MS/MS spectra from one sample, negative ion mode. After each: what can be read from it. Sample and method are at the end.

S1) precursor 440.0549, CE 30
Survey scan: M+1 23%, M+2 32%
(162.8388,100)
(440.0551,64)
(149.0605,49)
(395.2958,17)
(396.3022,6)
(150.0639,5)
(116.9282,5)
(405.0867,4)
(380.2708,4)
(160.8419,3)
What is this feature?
Reads as inorganic or metal-containing ion. A better scan would help confirm this. Elutes at 386 s.

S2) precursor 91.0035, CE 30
(44.9981,100) = CHO2- (loss of CH2O2)
Which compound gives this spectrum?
Ion formula C2H3O4-; adduct and structure open. A better scan would help confirm this. Elutes at 385 s.

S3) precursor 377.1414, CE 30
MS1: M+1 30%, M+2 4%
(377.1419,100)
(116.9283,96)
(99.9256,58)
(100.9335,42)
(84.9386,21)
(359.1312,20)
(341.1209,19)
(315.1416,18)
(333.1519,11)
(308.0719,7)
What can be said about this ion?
Precursor loses H2O to 359.1312, 2 H2O to 341.1209, CO2 to 333.1519. Formula: undetermined. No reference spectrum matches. Elutes at 385 s.

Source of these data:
Sample origin: Mus musculus
Instrument: Thermo Orbitrap Exploris 120
Run details: time: 8 weeks; material: ileal contents; extract: 80% methanol-water; treatment: sodium fluoride (gavage); dose: 24 mg/kg; strain: C57BL/6J
Dataset: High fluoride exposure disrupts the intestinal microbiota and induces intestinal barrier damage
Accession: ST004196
